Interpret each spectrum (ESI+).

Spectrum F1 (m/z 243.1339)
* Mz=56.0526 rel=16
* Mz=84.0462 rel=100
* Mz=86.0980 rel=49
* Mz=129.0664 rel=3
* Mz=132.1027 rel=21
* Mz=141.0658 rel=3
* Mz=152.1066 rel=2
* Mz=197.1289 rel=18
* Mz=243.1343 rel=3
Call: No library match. No formula scored well. Losses from the precursor: CH2O2 to 197.1289. Small ions: 132.1027 C6H14NO2+. RT = 7.2 min

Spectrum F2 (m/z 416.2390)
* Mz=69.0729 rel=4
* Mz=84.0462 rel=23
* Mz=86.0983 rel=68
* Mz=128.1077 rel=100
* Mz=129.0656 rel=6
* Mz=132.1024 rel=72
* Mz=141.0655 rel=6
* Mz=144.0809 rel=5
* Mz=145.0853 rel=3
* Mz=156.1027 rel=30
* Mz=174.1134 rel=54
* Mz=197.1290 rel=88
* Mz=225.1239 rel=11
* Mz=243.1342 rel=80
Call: Fragment formulas: 243.1342 C11H19N2O4+, 197.1290 C10H17N2O2+, 128.1077 C7H14NO+. C19H34N3O7+; most likely C19H33N3O7 as [M+H]+. No structure assigned. Confidence 0.81. RT = 7.2 min

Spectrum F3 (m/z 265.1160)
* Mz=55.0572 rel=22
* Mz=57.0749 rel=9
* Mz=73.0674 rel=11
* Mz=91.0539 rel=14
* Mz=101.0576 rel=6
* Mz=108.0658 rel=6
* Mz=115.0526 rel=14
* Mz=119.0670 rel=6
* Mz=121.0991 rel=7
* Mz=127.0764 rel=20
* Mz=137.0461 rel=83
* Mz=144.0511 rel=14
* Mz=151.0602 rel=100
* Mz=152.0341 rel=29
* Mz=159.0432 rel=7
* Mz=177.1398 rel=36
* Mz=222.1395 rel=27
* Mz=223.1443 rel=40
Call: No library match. No formula scored well. Small ions: 127.0764 C7H11O2+, 108.0658 C3H10NO3+, 91.0539 C7H7+. RT = 7.2 min

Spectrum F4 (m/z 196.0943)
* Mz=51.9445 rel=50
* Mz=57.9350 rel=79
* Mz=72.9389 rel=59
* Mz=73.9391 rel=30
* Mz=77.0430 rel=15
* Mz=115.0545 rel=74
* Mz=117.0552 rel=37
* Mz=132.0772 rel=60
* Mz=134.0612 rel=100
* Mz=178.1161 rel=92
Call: Ion formula C8H15NNaO3+; adduct and structure open. Another ion of the same compound would help confirm this. RT = 7.2 min

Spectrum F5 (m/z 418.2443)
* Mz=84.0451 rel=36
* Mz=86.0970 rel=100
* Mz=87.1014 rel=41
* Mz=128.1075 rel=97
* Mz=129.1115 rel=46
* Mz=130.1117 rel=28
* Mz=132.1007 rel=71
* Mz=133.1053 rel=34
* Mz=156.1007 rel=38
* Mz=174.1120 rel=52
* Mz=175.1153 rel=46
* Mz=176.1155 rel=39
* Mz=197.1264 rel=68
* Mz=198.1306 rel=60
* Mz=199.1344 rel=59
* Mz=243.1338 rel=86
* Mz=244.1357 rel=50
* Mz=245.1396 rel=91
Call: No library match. No formula scored well. Small ions: 86.0970 C5H12N+, 84.0451 C4H6NO+. RT = 7.2 min

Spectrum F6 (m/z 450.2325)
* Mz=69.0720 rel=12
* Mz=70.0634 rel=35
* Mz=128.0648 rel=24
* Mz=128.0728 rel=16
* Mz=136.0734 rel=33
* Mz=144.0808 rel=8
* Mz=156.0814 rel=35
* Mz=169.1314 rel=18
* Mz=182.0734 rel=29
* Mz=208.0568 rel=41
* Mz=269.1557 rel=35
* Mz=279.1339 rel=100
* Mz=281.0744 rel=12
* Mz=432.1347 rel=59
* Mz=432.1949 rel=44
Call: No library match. No formula scored well. Small ions: 156.0814 C11H10N+, 144.0808 C10H10N+. RT = 7.3 min

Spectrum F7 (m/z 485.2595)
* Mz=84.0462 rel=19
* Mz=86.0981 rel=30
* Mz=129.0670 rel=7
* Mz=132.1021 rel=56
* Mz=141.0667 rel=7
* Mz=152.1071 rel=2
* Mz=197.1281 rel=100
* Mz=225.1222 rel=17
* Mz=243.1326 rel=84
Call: Assigned ions: 197.1281 C10H17N2O2+, 141.0667 C6H9N2O2+, 132.1021 C6H14NO2+, 129.0670 C5H9N2O2+. Ion formula probably C22H37N4O8+. Likely class: Carboxylic acids and derivatives. Confidence 0.90. RT = 7.2 min

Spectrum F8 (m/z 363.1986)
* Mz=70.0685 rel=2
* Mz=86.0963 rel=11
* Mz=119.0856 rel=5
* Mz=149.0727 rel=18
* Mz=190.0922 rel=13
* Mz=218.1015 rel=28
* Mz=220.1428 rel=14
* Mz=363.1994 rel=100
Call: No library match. No formula scored well. Small ions: 119.0856 C9H11+, 86.0963 C5H12N+. RT = 7.3 min

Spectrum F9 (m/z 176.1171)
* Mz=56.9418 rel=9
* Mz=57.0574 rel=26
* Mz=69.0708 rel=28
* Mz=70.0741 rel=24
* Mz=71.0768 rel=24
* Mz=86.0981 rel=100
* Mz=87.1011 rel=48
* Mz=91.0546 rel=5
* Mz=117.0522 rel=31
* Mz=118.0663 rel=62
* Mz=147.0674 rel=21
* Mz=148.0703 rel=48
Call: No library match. No formula scored well. Small ions: 91.0546 C7H7+, 69.0708 C5H9+. RT = 7.3 min

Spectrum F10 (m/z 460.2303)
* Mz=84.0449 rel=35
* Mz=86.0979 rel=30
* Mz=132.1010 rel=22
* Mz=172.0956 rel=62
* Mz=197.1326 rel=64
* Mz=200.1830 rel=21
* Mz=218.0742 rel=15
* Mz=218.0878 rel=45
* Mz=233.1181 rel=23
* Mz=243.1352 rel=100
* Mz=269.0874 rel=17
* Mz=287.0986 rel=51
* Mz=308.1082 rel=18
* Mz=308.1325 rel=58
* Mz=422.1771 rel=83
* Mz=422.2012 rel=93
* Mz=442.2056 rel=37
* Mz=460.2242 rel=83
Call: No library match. No formula scored well. Small ions: 84.0449 C4H6NO+. RT = 7.1 min

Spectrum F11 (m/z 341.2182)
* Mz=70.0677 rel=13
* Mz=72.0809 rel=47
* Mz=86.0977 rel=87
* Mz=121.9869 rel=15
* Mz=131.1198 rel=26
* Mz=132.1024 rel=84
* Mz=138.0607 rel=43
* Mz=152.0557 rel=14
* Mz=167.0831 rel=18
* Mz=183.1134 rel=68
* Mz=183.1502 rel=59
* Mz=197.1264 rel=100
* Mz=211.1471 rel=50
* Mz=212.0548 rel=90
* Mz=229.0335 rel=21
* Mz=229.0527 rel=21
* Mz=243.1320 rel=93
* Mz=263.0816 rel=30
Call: Ion formula C16H29N4O4+; adduct and structure open. Another ion of the same compound would help confirm this. RT = 7.2 min

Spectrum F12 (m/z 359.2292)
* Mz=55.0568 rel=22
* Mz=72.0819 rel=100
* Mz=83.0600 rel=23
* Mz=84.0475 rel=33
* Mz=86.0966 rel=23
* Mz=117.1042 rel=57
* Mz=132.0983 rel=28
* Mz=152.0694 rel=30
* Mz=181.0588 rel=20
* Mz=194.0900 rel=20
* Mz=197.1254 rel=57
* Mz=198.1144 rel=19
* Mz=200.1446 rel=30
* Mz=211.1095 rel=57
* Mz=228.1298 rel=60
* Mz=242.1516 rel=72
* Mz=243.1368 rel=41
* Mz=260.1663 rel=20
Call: Assigned ions: 242.1516 C11H20N3O3+, 72.0819 C4H10N+. [M+H]+ of C16H30N4O5; a weak lead is Val-Gln-Leu, CC(C)CC(NC(=O)C(CCC(N)=O)NC(=O)C(N)C(C)C)C(=O)O or something close to it. Likely class: Carboxylic acids and derivatives. Confidence 0.50. RT = 7.2 min.
Possible structures for C16H30N4O5 [M+H]+ (probability): Val-Gln-Leu, CC(C)CC(NC(=O)C(CCC(N)=O)NC(=O)C(N)C(C)C)C(=O)O (13%); Val-Gln-Ile, CCC(C)C(NC(=O)C(CCC(N)=O)NC(=O)C(N)C(C)C)C(=O)O (6%); something else (81%)

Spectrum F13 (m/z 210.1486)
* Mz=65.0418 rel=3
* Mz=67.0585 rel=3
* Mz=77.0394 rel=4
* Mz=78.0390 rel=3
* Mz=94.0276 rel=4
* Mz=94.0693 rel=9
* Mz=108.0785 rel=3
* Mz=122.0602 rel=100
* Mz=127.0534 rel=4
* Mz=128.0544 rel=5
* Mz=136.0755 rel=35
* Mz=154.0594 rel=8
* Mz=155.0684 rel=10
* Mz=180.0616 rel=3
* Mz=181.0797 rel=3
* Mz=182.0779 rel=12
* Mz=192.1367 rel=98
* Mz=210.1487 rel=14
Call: Main product ions: 136.0755 C8H10NO+, 122.0602 C7H8NO+. Ion formula probably C12H20NO2+. Confidence 0.62. RT = 7.2 min

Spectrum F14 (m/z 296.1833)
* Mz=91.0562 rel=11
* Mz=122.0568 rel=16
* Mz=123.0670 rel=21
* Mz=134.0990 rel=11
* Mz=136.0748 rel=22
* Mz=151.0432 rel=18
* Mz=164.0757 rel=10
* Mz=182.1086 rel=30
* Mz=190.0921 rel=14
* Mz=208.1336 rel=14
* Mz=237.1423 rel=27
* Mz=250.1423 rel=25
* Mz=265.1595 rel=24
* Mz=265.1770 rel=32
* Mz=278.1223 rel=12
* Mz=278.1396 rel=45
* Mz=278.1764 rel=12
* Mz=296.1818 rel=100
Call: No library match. No formula scored well. Losses from the precursor: C2H6O to 250.1423. RT = 7.3 min

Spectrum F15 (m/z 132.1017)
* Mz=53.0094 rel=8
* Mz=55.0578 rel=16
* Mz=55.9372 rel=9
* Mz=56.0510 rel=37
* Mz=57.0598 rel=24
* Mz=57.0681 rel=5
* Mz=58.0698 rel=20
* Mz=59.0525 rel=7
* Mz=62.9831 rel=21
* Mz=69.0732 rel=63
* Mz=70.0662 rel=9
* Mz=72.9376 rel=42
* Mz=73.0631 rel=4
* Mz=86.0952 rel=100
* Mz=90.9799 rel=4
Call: Ion formula C6H14NO2+; adduct and structure open. Some main peaks are unassigned, so the spectrum may be mixed. RT = 7.2 min

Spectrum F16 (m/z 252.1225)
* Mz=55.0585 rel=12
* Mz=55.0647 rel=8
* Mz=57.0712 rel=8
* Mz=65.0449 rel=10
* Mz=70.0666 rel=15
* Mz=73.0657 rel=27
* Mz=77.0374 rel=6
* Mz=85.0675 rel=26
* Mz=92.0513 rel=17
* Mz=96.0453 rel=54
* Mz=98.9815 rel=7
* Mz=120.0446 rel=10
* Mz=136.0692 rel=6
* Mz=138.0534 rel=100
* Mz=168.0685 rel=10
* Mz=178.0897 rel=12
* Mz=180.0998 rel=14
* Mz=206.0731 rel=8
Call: C13H18NO4+; most likely C13H17NO4 as [M+H]+. No structure assigned. RT = 7.2 min

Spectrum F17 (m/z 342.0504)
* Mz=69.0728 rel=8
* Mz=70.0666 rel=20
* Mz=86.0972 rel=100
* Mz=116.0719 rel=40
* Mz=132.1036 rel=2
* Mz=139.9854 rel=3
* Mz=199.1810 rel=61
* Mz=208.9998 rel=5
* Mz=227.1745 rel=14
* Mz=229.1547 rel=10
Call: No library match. No formula scored well. Small ions: 116.0719 C5H10NO2+, 86.0972 C5H12N+. RT = 7.2 min

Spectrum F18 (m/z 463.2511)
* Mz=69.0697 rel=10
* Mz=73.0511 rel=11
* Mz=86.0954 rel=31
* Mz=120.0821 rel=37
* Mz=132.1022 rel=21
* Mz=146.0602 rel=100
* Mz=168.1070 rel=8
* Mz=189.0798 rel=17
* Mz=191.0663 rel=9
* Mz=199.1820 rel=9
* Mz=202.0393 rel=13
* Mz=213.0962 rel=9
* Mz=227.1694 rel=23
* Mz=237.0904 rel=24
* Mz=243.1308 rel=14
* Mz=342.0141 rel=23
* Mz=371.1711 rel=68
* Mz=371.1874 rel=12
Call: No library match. No formula scored well. Small ions: 120.0821 C8H10N+, 69.0697 C5H9+. RT = 7.3 min

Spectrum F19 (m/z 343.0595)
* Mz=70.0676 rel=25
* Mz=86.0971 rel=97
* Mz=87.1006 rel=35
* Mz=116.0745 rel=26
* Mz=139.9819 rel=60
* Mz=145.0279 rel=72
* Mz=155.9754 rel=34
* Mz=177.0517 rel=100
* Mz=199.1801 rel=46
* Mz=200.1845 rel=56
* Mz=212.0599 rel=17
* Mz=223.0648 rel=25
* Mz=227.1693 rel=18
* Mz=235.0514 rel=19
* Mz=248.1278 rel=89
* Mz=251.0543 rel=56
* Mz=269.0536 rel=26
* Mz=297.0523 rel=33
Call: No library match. No formula scored well. Losses from the precursor: C8H13NO5 to 139.9819. Small ions: 86.0971 C5H12N+. RT = 7.2 min

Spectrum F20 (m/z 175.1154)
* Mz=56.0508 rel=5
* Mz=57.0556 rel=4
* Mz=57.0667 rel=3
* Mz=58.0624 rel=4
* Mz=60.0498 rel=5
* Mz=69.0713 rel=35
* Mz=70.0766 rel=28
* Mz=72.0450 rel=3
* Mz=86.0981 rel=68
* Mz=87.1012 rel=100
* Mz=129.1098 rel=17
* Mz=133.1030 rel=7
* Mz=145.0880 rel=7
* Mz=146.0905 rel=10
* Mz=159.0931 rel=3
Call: Ion formula C8H16NO3+; adduct and structure open. What was isolated is the M+1 isotope of that ion. RT = 7.2 min

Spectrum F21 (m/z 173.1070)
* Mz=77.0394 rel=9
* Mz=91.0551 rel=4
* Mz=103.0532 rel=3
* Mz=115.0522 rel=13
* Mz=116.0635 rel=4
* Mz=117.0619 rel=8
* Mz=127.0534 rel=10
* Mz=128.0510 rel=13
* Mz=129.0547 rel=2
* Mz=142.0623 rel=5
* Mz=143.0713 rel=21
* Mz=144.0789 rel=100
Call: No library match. No formula scored well. Small ions: 143.0713 C7H11O3+, 77.0394 C6H5+. RT = 7.2 min

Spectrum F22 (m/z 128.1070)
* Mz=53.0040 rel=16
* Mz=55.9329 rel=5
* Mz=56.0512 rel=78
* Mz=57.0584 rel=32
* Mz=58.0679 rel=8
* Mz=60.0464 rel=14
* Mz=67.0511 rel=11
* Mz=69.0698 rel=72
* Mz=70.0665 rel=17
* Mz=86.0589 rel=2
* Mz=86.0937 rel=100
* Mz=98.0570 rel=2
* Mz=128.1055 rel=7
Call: Ion formula probably C7H14NO+. May be an in-source fragment. Some main peaks are unassigned, so the spectrum may be mixed. RT = 7.2 min

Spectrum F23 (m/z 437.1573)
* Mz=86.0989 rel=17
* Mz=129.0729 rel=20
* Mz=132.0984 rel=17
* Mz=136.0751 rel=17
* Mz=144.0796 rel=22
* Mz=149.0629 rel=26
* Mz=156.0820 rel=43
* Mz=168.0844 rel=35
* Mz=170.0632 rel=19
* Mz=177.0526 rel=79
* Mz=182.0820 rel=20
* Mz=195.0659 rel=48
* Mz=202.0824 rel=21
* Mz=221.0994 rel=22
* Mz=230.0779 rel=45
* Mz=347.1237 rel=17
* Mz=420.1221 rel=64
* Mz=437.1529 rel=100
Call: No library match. No formula scored well. Small ions: 156.0820 C11H10N+. RT = 7.1 min

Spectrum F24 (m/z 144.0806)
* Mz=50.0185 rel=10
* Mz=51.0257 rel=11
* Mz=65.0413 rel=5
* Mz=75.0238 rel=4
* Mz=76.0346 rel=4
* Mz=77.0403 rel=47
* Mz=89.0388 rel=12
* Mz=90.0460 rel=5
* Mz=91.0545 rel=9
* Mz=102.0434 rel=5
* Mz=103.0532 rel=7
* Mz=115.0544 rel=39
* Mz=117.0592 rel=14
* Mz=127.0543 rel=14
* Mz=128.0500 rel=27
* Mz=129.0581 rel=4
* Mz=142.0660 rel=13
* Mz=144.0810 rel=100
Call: Ion formula C10H10N+; adduct and structure open. May be an in-source fragment. RT = 7.2 min

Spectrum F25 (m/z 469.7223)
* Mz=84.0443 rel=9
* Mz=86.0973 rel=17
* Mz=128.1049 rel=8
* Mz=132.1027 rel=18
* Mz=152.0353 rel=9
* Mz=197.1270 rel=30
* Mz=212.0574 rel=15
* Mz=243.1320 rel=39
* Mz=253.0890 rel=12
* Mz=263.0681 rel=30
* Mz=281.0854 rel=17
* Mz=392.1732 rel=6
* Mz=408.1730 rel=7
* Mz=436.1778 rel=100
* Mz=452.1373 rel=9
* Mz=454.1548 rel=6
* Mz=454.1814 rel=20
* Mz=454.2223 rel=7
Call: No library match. No formula scored well. Small ions: 132.1027 C6H14NO2+, 86.0973 C5H12N+, 84.0443 C4H6NO+. RT = 7.2 min

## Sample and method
Source given for the study: vinegar
Acquired on: Agilent 5977B,  TripleTOF5600
Run details: material: commercial vinegar
Project: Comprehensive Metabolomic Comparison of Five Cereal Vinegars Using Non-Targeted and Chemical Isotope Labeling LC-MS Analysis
